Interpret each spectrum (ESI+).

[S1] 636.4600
(55.048, 6)
(55.055, 5) <C4H7+>
(57.071, 67) <C4H9+>
(67.055, 16) <C5H7+>
(69.071, 20) <C5H9+>
(71.086, 68) <C5H11+>
(81.070, 29) <C6H9+>
(83.086, 15) <C6H11+>
(85.102, 35) <C6H13+>
(95.086, 44) <C7H11+>
(97.102, 14) <C7H13+>
(109.101, 29) <C8H13+>
(111.117, 8) <C8H15+>
(123.117, 11) <C9H15+>
(184.074, 8) <C5H15NO4P+>
(211.205, 27) <C14H27O+>
(216.951, 23)
(254.248, 12) <C16H32NO+>
(255.216, 4)
(285.243, 9) <C17H33O3+>
(303.313, 7)
(303.348, 5)
(495.440, 100)
Annotation: Composition C33H67NO8P+; not identified further. Class: Glycerophospholipids. It comes off at 636 s.

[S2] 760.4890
(60.081, 4) <C3H10N+>
(86.097, 15) <C5H12N+>
(120.966, 17)
(125.000, 7)
(164.008, 12) <C2H8NNaO4P+>
(184.073, 100)
(619.470, 12)
Annotation: Ion formula probably C41H72NNaO8P+. Class: Glycerophospholipids. It comes off at 642 s.

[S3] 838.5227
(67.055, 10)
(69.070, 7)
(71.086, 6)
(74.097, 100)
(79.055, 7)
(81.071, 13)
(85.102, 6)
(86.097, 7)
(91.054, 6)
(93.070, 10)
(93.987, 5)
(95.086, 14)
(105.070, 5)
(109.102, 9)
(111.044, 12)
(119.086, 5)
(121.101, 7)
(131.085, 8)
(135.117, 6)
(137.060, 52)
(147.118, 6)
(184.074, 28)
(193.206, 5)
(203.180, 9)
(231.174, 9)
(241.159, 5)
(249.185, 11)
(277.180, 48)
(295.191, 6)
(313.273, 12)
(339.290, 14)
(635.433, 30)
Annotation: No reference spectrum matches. No formula scored well. Small ions: 147.118 C11H15+, 135.117 C10H15+, 131.085 C10H11+, 119.086 C9H11+, 111.044 C6H7O2+, 109.102 C8H13+, 105.070 C8H9+, 95.086 C7H11+, 93.070 C7H9+, 91.054 C7H7+, 86.097 C5H12N+, 85.102 C6H13+, 81.071 C6H9+, 79.055 C6H7+, 74.097 C4H12N+, 71.086 C5H11+, 69.070 C5H9+, 67.055 C5H7+. It comes off at 676 s.

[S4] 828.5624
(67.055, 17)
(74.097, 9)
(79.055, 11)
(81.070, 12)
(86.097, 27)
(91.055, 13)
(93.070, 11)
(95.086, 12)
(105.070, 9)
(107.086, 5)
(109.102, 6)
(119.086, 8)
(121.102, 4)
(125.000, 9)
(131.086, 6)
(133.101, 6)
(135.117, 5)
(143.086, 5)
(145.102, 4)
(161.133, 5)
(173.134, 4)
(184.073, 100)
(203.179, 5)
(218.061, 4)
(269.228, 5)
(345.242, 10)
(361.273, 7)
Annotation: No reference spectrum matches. No formula scored well. Small ions: 161.133 C12H17+, 131.086 C10H11+, 119.086 C9H11+, 109.102 C8H13+, 107.086 C8H11+, 105.070 C8H9+, 95.086 C7H11+, 93.070 C7H9+, 91.055 C7H7+, 86.097 C5H12N+, 81.070 C6H9+, 79.055 C6H7+, 74.097 C4H12N+, 67.055 C5H7+. It comes off at 693 s.

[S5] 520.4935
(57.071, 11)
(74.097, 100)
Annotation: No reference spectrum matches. No formula scored well. Small ions: 74.097 C4H12N+, 57.071 C4H9+. It comes off at 717 s.

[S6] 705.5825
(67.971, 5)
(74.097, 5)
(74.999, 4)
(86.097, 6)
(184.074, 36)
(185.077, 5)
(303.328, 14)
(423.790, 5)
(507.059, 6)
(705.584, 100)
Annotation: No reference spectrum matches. No formula scored well. Small ions: 86.097 C5H12N+, 74.097 C4H12N+. It comes off at 748 s.

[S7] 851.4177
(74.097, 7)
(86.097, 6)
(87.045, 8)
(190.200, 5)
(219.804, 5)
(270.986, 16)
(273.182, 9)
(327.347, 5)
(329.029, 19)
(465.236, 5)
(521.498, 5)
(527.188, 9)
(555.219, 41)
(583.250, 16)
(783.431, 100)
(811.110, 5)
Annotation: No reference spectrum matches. No formula scored well. Small ions: 86.097 C5H12N+, 74.097 C4H12N+. It comes off at 775 s.

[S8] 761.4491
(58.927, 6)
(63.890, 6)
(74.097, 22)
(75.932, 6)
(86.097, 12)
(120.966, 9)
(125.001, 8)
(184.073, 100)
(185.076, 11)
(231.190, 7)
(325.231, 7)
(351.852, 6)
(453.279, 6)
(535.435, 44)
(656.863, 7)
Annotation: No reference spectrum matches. No formula scored well. Small ions: 86.097 C5H12N+, 74.097 C4H12N+. It comes off at 796 s.

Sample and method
Organism or sample type: Porphyra
Instrument: Q Exactive HF
Preparation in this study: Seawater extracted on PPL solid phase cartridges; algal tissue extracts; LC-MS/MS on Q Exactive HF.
Material: algal tissue extract
Setting: kelp forest site 2
Project: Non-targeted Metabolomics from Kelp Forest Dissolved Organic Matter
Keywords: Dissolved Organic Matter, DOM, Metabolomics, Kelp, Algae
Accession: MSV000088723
